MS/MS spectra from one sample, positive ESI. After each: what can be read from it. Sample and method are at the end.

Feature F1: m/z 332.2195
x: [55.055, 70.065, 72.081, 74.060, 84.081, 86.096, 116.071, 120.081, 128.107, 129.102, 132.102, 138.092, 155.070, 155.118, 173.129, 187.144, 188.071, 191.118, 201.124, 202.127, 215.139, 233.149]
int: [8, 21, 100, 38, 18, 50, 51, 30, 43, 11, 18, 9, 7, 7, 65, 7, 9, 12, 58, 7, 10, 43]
annotation: ["C4H7+", "C4H8N+", "C4H10N+", "C3H8NO+", "C5H10N+", "C5H12N+", "C5H10NO2+", "C8H10N+", "C7H14NO+", "C6H13N2O+", "C6H14NO2+", "C8H12NO+", "C8H11O3+", "C8H15N2O+", "C8H17N2O2+", "C9H19N2O2+", null, null, "C9H17N2O3+", null, "C10H19N2O3+", "C10H21N2O4+ (C5H9NO lost)"]
Interpretation: Likely formula C15H29N3O5 ([M+H]+, ion C15H30N3O5+). Eluted at 2.3 min.
Ranked candidates for C15H29N3O5 [M+H]+: Thr-Val-Leu, CC(C)CC(NC(=O)C(NC(=O)C(N)C(C)O)C(C)C)C(=O)O 0.20; Thr-Val-Ile, CCC(C)C(NC(=O)C(NC(=O)C(N)C(C)O)C(C)C)C(=O)O 0.14; not listed 0.66

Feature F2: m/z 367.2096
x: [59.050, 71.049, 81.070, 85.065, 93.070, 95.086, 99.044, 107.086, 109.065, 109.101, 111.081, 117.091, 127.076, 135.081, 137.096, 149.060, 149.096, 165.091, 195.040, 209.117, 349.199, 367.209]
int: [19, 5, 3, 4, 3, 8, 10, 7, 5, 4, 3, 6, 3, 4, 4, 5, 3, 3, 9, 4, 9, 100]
annotation: ["C3H7O+", "C4H7O+", "C6H9+", "C5H9O+", "C7H9+", "C7H11+", "C5H7O2+", "C8H11+", "C7H9O+", "C8H13+", "C7H11O+", "C6H13O2+", "C7H11O2+", "C9H11O+", "C9H13O+", "C9H9O2+", "C10H13O+", "C10H13O2+", null, "C12H17O3+", "C18H30NaO5+ (H2O lost)", "C18H32NaO6+ precursor"]
Interpretation: Tentative composition C18H32NaO6+. This scan alone may not settle the call. Eluted at 3.5 min.

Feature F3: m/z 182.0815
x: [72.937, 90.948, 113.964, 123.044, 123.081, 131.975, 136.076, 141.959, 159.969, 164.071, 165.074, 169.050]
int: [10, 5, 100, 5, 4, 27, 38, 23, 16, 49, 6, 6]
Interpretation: Tentative composition C9H12NO3+. Some main peaks are unassigned, so the spectrum may be mixed. Eluted at 2.7 min.

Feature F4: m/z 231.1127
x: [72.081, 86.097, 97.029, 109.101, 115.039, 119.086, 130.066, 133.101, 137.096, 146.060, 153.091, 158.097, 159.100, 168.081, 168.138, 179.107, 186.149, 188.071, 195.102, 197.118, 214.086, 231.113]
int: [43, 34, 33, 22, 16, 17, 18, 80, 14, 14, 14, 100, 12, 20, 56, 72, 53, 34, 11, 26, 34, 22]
annotation: ["C4H10N+", null, "C5H5O2+", null, null, "C9H11+", "C9H8N+", "C10H13+ (C3H2N2O2 lost)", "C9H13O+ (C4H2N2O lost)", "C9H8NO+ (C4H7NO lost)", "C9H13O2+ (C4H2N2 lost)", "C11H12N+ (C2H3NO2 lost)", null, "C12H10N+ (CH5NO2 lost)", null, null, null, "C11H10NO2+ (C2H5N lost)", null, null, "C13H12NO2+ (NH3 lost)", "C13H15N2O2+ precursor"]
Interpretation: [M+H]+ of C13H14N2O2; best candidate, uncertain: Tetrahydroharman-3-carboxylic acid, CC1NC(C(=O)O)Cc2c1[nH]c1ccccc21. Class: Harmala alkaloids. Eluted at 2.3 min.
Ranked candidates for C13H14N2O2 [M+H]+: Tetrahydroharman-3-carboxylic acid, CC1NC(C(=O)O)Cc2c1[nH]c1ccccc21 0.60; CC1c2c([nH]c3ccccc23)CNC1C(=O)O 0.05; not listed 0.35

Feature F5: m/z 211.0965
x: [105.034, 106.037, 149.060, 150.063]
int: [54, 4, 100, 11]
annotation: ["C7H5O+ benzoyl", null, "C9H9O2+ (piece *CCOC(=O)c1ccccc1)", null]
Interpretation: Likely 2-(2-Hydroxyethoxy)ethyl benzoate, O=C(OCCOCCO)c1ccccc1 (C11H14O4, [M+H]+). Class: Benzene and substituted derivatives. Eluted at 3.2 min.
Ranked candidates for C11H14O4 [M+H]+: 2-(2-Hydroxyethoxy)ethyl benzoate, O=C(OCCOCCO)c1ccccc1 0.76; not listed 0.24

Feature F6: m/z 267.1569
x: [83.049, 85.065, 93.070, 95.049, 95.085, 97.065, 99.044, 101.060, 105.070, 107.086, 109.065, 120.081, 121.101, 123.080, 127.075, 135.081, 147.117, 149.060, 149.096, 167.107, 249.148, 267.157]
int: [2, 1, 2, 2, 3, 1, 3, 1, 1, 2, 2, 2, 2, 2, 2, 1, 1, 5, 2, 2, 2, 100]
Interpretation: Low-mass fragments fit 127.075 C7H11O2+, 120.081 C8H10N+, 101.060 C5H9O2+, 99.044 C5H7O2+, 97.065 C6H9O+, 95.085 C7H11+, 85.065 C5H9O+, 83.049 C5H7O+. Often a marker: 120.081 (phenylalanine immonium); isomers are possible. Eluted at 2.7 min.

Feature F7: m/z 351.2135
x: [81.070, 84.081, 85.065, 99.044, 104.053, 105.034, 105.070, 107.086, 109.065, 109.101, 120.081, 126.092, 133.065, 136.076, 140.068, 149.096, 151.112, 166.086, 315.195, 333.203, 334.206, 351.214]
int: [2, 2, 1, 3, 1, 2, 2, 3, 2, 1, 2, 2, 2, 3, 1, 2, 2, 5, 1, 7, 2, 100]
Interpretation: Losses from the precursor: H2O to 333.203. Low-mass fragments fit 151.112 C10H15O+, 149.096 C10H13O+, 136.076 C8H10NO+, 126.092 C7H12NO+, 120.081 C8H10N+, 109.101 C8H13+, 109.065 C7H9O+, 107.086 C8H11+, 105.070 C8H9+, 99.044 C5H7O2+, 85.065 C5H9O+, 84.081 C5H10N+, 81.070 C6H9+. Often a marker: 136.076 (tyrosine immonium), 120.081 (phenylalanine immonium), 84.081 (lysine or pipecolate immonium); isomers are possible. Eluted at 3.2 min.

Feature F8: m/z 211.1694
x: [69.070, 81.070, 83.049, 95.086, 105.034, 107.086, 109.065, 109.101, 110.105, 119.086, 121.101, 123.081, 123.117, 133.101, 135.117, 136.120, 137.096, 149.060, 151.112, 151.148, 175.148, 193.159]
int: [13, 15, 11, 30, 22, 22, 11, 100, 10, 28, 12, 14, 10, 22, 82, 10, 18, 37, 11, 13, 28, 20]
annotation: ["C5H9+", "C6H9+", "C5H7O+", "C7H11+", null, "C8H11+", "C7H9O+", "C8H13+", null, null, "C9H13+ (C4H10O2 lost)", "C8H11O+ (C5H12O lost)", "C9H15+ (C4H8O2 lost)", "C10H13+ (C3H10O2 lost)", "C10H15+ (C3H8O2 lost)", null, "C9H13O+ (C4H10O lost)", null, "C10H15O+ (C3H8O lost)", "C11H19+ (C2H4O2 lost)", "C13H19+ (2 H2O lost)", "C13H21O+ (H2O lost)"]
Interpretation: Likely formula C13H22O2 ([M+H]+, ion C13H23O2+). Eluted at 3.4 min.

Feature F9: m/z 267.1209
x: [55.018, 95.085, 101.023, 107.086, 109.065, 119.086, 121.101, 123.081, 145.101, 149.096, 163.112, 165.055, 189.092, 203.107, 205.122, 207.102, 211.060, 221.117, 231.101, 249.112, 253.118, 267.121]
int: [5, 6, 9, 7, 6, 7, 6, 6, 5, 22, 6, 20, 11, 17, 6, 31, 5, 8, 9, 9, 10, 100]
annotation: ["C3H3O+", "C7H11+", "C4H5O3+", "C8H11+", "C7H9O+", "C9H11+", "C9H13+", "C8H11O+", "C11H13+", "C10H13O+", "C11H15O+", "C9H9O3+", "C12H13O2+ (H7NaO3 lost)", null, null, "C12H15O3+ (H5NaO2 lost)", null, null, null, null, null, "C12H20NaO5+ precursor"]
Interpretation: Likely formula C12H20O5 ([M+Na]+, ion C12H20NaO5+). This ion alone may not settle the call. Eluted at 3.3 min.

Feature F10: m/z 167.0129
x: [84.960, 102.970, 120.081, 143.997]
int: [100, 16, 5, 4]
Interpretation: Likely calcium adduct ion: CaC5H7N2O2+. Eluted at 3.5 min.

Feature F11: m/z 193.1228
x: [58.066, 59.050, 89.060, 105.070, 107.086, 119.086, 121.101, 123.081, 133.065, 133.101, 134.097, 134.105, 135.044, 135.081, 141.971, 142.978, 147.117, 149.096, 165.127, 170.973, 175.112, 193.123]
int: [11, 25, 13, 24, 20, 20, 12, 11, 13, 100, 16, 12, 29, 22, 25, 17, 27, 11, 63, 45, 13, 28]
annotation: [null, "C3H7O+", null, "C8H9+ (C4H8O2 lost)", "C8H11+ (C4H6O2 lost)", "C9H11+ (C3H6O2 lost)", "C9H13+ (C3H4O2 lost)", "C8H11O+ (C4H6O lost)", "C9H9O+ (C3H8O lost)", "C10H13+ (C2H4O2 lost)", null, null, "C8H7O2+ (C4H10 lost)", "C9H11O+ (C3H6O lost)", null, null, "C11H15+ (CH2O2 lost)", "C10H13O+ (C2H4O lost)", "C11H17O+ (CO lost)", null, "C12H15O+ (H2O lost)", "C12H17O2+ precursor"]
Interpretation: Likely formula C12H16O2 ([M+H]+, ion C12H17O2+). Eluted at 2.4 min.

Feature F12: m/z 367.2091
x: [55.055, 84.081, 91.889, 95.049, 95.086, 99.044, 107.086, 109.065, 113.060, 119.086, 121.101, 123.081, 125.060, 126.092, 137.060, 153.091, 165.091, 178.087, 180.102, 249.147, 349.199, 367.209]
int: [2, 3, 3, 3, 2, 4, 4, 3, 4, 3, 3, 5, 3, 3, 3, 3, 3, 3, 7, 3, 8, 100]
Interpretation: Losses from the precursor: H2O to 349.199. Low-mass fragments fit 153.091 C9H13O2+, 137.060 C8H9O2+, 126.092 C7H12NO+, 125.060 C7H9O2+, 123.081 C8H11O+, 121.101 C9H13+, 119.086 C9H11+, 113.060 C6H9O2+, 109.065 C7H9O+, 107.086 C8H11+, 99.044 C5H7O2+, 95.086 C7H11+, 95.049 C6H7O+, 84.081 C5H10N+, 55.055 C4H7+. Often a marker: 84.081 (lysine or pipecolate immonium); isomers are possible. Eluted at 3.3 min.

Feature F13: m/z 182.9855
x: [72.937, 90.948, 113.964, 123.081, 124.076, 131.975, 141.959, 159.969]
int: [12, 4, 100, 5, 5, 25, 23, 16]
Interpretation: Reads as inorganic or metal-containing ion. Eluted at 2.5 min.

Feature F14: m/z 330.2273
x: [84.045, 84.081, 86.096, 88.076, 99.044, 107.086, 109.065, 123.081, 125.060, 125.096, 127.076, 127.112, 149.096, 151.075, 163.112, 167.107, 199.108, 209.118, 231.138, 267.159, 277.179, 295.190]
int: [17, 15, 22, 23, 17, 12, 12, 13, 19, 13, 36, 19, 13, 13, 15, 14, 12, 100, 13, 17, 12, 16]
annotation: [null, null, null, null, "C5H7O2+", "C8H11+", "C7H9O+", "C8H11O+", "C7H9O2+", "C8H13O+", "C7H11O2+", "C8H15O+", "C10H13O+", "C9H11O2+", "C11H15O+", "C10H15O2+", null, null, "C15H19O2+ (C2H13NO3 lost)", "C15H23O4+ (C2H9NO lost)", "C17H25O3+ (2 H2O + NH3 lost)", "C17H27O4+ (H2O + NH3 lost)"]
Interpretation: Tentative composition C17H32NO5+. Eluted at 2.8 min.

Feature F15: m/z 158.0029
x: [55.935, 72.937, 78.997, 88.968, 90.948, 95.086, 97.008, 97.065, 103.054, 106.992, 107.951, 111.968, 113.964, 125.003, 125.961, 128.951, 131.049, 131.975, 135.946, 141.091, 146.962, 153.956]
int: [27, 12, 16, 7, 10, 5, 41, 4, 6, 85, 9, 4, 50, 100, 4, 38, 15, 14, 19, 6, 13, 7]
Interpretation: Likely iron adduct ion: FeC5H10O2+. This scan alone may not settle the call. Eluted at 2.4 min.

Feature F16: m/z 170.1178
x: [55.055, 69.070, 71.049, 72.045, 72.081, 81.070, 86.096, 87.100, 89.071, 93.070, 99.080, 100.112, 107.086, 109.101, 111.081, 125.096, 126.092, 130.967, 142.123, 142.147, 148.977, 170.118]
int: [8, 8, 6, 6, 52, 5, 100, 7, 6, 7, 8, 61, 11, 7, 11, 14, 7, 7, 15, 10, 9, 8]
annotation: ["C4H7+", "C5H9+", "C4H7O+ (C5H9NO lost)", "C3H6NO+ (C6H10O lost)", "C4H10N+ (C5H6O2 lost)", "C6H9+ (C3H7NO2 lost)", "C5H12N+ (C4H4O2 lost)", null, null, "C7H9+ (C2H7NO2 lost)", "C6H11O+ (C3H5NO lost)", "C6H14N+ (C3H2O2 lost)", "C8H11+ (CH5NO2 lost)", "C8H13+ (CH3NO2 lost)", "C7H11O+ (C2H5NO lost)", "C8H13O+ (CH3NO lost)", "C7H12NO+ (C2H4O lost)", null, "C8H16NO+ (CO lost)", null, null, "C9H16NO2+ precursor"]
Interpretation: Likely formula C9H15NO2 ([M+H]+, ion C9H16NO2+). Eluted at 2.7 min.

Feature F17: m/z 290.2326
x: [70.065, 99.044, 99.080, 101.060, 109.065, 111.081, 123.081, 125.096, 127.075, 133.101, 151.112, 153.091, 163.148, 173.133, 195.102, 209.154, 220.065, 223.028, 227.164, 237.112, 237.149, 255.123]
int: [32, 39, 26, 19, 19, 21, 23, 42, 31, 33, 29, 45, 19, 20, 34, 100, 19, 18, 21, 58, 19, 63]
annotation: [null, "C5H7O2+", "C6H11O+", "C5H9O2+", "C7H9O+", "C7H11O+", "C8H11O+", "C8H13O+", "C7H11O2+", "C10H13+", "C10H15O+", "C9H13O2+", "C12H19+", "C13H17+", null, "C13H21O2+ (C2H11NO2 lost)", null, null, "C13H23O3+ (C2H9NO lost)", null, null, null]
Interpretation: Tentative composition C15H32NO4+. Eluted at 2.7 min.

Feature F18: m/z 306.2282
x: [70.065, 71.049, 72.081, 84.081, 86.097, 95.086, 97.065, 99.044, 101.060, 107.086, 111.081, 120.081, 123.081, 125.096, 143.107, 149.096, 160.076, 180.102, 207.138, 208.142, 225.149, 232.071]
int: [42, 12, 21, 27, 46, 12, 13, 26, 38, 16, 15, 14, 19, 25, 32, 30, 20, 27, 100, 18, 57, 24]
annotation: [null, "C4H7O+", null, null, null, "C7H11+", "C6H9O+", "C5H7O2+", "C5H9O2+", "C8H11+", "C7H11O+", null, "C8H11O+", "C8H13O+", "C8H15O2+", "C10H13O+", null, null, "C13H19O2+ (C2H13NO3 lost)", null, "C13H21O3+ (C2H11NO2 lost)", null]
Interpretation: Tentative composition C15H32NO5+. This scan alone may not settle the call. Eluted at 2.6 min.

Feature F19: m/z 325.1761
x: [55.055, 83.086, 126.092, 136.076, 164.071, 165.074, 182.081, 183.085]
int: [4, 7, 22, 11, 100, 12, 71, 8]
annotation: ["C4H7+", "C6H11+", "C7H12NO+", "C8H10NO+", "C9H10NO2+", null, "C9H12NO3+", null]
Interpretation: Tentative composition C16H25N2O5+. This scan alone may not settle the call. Eluted at 2.7 min.

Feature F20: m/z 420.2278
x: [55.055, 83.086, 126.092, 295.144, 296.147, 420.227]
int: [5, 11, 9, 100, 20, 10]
annotation: ["C4H7+", "C6H11+", "C7H12NO+", "C18H19N2O2+", null, "C25H30N3O3+ precursor"]
Interpretation: Tentative composition C25H30N3O3+. Eluted at 3.4 min.

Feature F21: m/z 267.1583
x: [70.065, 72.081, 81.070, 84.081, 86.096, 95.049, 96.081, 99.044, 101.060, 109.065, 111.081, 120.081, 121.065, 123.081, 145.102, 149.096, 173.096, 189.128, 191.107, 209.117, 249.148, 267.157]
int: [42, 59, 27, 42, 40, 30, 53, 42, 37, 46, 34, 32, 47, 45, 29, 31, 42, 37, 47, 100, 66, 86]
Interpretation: Losses from the precursor: H2O to 249.148. Low-mass fragments fit 149.096 C10H13O+, 145.102 C11H13+, 123.081 C8H11O+, 121.065 C8H9O+, 120.081 C8H10N+, 111.081 C7H11O+, 109.065 C7H9O+, 101.060 C5H9O2+, 99.044 C5H7O2+, 96.081 C6H10N+, 95.049 C6H7O+, 86.096 C5H12N+, 84.081 C5H10N+, 81.070 C6H9+, 72.081 C4H10N+, 70.065 C4H8N+. Often a marker: 120.081 (phenylalanine immonium), 86.096 (leucine or isoleucine immonium), 84.081 (lysine or pipecolate immonium); isomers are possible. Eluted at 2.4 min.

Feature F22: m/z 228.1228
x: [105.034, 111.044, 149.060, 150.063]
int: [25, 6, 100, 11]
annotation: ["C7H5O+ benzoyl", "C6H7O2+", "C9H9O2+ (piece *CCOC(=O)c1ccccc1)", null]
Interpretation: Likely 2-(2-Hydroxyethoxy)ethyl benzoate, O=C(OCCOCCO)c1ccccc1 (C11H14O4, [M+NH4]+). Class: Benzene and substituted derivatives. Eluted at 3.3 min.
Ranked candidates for C11H14O4 [M+NH4]+: 2-(2-Hydroxyethoxy)ethyl benzoate, O=C(OCCOCCO)c1ccccc1 0.80; not listed 0.20

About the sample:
Species: Homo sapiens
Instrument: Q Exactive
Preparation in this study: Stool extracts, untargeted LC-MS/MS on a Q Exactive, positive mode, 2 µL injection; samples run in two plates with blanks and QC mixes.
Method: positive mode, Q Exactive
Material: stool
Clinical group: schizophrenia
Dataset: Schizophrenia and aging study
